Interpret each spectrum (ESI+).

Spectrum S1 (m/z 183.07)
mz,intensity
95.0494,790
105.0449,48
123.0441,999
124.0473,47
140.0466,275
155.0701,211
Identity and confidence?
No annotation. Retention 119 s.

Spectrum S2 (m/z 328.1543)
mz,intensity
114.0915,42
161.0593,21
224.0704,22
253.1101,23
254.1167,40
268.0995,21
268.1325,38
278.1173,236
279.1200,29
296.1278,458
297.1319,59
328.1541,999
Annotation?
Small ions: 114.0915 C6H12NO+. Retention 120 s.

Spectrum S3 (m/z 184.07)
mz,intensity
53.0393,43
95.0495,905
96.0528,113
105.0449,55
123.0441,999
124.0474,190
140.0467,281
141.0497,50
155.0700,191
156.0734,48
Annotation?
Small ions: 105.0449 C6H5N2+. Retention 120 s.

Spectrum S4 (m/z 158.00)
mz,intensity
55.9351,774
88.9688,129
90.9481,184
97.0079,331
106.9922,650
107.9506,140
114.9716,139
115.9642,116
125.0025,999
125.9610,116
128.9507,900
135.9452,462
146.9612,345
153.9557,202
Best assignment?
Likely inorganic or metal-containing ion. Confidence 0.80. Retention 121 s.

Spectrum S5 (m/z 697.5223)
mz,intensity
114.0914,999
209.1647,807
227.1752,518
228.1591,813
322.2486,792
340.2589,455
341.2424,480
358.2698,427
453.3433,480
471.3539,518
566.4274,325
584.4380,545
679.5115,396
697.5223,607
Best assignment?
Small ions: 114.0914 C6H12NO+. Retention 122 s.

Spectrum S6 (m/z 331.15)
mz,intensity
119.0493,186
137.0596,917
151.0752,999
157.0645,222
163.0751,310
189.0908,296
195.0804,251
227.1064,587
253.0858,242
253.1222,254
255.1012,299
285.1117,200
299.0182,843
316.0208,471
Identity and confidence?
Unknown. Retention 122 s.

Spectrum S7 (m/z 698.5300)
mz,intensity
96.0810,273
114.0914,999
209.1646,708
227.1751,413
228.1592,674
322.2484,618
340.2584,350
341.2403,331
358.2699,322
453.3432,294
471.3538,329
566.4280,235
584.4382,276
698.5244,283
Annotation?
Small ions: 114.0914 C6H12NO+, 96.0810 C6H10N+. Retention 122 s.

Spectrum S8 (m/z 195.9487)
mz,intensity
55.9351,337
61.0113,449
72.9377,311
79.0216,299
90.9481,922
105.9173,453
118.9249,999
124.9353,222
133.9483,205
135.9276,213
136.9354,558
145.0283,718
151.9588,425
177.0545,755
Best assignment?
Likely inorganic or metal-containing ion. Confidence 0.80. Retention 122 s.

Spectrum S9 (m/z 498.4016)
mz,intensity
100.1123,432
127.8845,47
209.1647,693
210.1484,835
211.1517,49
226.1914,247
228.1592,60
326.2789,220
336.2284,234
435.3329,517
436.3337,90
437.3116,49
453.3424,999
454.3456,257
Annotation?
Small ions: 100.1123 C6H14N+. Retention 123 s.

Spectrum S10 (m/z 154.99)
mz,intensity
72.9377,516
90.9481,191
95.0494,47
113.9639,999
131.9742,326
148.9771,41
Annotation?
Likely inorganic or metal-containing ion. Confidence 0.80. Retention 124 s.

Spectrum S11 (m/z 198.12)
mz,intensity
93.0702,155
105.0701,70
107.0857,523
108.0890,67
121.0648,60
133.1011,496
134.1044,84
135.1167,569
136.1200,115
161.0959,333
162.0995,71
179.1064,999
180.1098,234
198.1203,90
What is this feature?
Likely Loliolide, CC1(C)CC(O)CC2(C)OC(=O)C=C12 (C11H16O3, [M+H]+). Likely class: Benzofurans. What was isolated is the M+1 isotope of that ion. Confidence 0.79. Retention 126 s.

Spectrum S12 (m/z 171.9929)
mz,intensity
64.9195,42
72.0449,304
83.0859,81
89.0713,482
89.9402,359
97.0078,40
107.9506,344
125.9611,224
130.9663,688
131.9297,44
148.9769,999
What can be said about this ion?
Likely inorganic or metal-containing ion. Confidence 0.80. Retention 126 s.

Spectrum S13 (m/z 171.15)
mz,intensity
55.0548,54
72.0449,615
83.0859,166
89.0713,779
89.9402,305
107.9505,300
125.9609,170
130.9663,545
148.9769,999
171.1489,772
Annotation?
Small ions: 89.0713 C3H9N2O+, 83.0859 C6H11+, 72.0449 C3H6NO+, 55.0548 C4H7+. Retention 126 s.

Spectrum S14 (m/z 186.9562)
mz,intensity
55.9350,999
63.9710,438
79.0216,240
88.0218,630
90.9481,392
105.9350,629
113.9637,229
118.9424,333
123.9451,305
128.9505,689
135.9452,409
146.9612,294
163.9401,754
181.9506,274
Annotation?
Likely inorganic or metal-containing ion. Confidence 0.80. Retention 127 s.

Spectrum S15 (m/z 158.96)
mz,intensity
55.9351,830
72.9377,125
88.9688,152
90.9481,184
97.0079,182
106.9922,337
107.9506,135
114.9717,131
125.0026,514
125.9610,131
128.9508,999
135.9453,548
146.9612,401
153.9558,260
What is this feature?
Likely inorganic or metal-containing ion. Confidence 0.80. Retention 128 s.

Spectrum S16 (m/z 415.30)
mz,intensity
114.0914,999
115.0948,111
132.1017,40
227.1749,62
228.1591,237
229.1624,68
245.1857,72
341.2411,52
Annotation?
Best ion formula, uncertain: C21H40N3O5+. What was isolated is the M+1 isotope of that ion. Confidence 0.75. Retention 128 s.

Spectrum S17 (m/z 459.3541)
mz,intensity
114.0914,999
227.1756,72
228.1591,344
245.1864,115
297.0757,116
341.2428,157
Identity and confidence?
Small ions: 114.0914 C6H12NO+. Retention 128 s.

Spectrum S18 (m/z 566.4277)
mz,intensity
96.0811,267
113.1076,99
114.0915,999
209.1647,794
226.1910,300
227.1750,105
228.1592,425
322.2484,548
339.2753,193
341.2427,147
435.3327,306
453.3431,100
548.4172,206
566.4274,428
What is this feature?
Small ions: 114.0915 C6H12NO+, 113.1076 C6H13N2+, 96.0811 C6H10N+. Retention 128 s.

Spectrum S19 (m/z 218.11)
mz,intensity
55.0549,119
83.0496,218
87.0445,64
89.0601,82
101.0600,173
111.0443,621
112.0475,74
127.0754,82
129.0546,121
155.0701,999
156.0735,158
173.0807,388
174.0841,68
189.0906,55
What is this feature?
Tentatively Lactone G (AA-DEG), O=C1CCCCC(=O)OCCOCCO1 (C10H16O5, [M+H]+). What was isolated is the M+1 isotope of that ion. Confidence 0.58. Retention 129 s.

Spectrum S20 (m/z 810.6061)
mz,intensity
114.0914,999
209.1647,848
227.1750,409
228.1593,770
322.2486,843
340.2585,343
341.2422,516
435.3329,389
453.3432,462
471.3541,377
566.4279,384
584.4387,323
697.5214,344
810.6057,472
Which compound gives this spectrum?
Small ions: 114.0914 C6H12NO+. Retention 129 s.

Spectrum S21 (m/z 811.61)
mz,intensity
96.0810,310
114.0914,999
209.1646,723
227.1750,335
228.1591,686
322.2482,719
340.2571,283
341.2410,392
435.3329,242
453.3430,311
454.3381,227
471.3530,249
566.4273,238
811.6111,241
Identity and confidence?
Best ion formula, uncertain: C42H80N7O8+. What was isolated is the M+1 isotope of that ion. Confidence 0.73. Retention 130 s.

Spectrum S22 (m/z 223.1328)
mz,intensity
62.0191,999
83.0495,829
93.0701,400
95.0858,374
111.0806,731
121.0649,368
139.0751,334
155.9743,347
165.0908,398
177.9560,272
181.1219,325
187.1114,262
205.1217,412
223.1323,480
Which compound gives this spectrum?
Small ions: 121.0649 C8H9O+, 111.0806 C7H11O+, 95.0858 C7H11+, 93.0701 C7H9+, 83.0495 C5H7O+. Retention 132 s.

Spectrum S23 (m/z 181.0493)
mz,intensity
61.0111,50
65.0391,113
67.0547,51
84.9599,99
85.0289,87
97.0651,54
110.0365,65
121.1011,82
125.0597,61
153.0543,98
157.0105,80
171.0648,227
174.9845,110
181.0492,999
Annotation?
Small ions: 125.0597 C7H9O2+, 97.0651 C6H9O+, 85.0289 C4H5O2+, 67.0547 C5H7+, 65.0391 C5H5+. Retention 132 s.

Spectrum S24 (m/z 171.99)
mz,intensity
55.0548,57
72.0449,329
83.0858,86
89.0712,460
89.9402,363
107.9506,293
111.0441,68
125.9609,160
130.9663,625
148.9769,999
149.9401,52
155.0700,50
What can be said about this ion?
Likely inorganic or metal-containing ion. Confidence 0.80. Retention 133 s.

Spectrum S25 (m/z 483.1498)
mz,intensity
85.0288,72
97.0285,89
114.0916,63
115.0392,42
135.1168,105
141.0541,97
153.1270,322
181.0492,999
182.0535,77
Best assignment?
Small ions: 114.0916 C6H12NO+, 97.0285 C5H5O2+, 85.0288 C4H5O2+. Retention 133 s.

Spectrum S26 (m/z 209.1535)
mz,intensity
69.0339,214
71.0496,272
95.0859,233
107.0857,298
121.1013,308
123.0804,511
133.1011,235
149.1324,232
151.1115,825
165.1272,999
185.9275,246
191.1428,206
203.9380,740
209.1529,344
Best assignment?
Small ions: 149.1324 C11H17+, 107.0857 C8H11+, 95.0859 C7H11+, 71.0496 C4H7O+, 69.0339 C4H5O+. Retention 133 s.

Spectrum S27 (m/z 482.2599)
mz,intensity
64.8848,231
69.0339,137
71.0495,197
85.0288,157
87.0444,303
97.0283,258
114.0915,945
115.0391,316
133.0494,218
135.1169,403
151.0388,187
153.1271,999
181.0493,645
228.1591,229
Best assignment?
Small ions: 115.0391 C5H7O3+, 114.0915 C6H12NO+, 87.0444 C4H7O2+, 85.0288 C4H5O2+, 71.0495 C4H7O+, 69.0339 C4H5O+. Retention 134 s.

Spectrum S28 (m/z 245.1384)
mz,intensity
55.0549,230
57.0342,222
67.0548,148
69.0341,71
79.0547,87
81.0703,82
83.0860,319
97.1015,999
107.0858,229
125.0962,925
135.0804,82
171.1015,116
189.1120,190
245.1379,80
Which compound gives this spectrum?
Small ions: 125.0962 C8H13O+, 107.0858 C8H11+, 97.1015 C7H13+, 83.0860 C6H11+, 81.0703 C6H9+, 79.0547 C6H7+, 69.0341 C4H5O+, 67.0548 C5H7+, 57.0342 C3H5O+, 55.0549 C4H7+. Retention 135 s.

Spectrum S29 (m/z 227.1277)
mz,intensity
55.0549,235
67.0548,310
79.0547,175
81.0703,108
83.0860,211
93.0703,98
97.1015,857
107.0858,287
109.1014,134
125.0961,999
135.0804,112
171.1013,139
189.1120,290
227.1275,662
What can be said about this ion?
Small ions: 125.0961 C8H13O+, 109.1014 C8H13+, 107.0858 C8H11+, 97.1015 C7H13+, 93.0703 C7H9+, 83.0860 C6H11+, 81.0703 C6H9+, 79.0547 C6H7+, 67.0548 C5H7+, 55.0549 C4H7+. Retention 135 s.

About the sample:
Species: Euphorbiaceae
MS platform: Q-Exactive Plus
Preparation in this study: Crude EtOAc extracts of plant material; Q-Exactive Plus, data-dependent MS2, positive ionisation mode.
Method: Q-Exactive Plus, ddMS2, positive mode
Extract: ethyl acetate
Setting: New Caledonia
Material: plant crude extract
Data set: New Caledonian Euphorbiaceae part1
Keywords: euphorbiaceae, new-caledonia
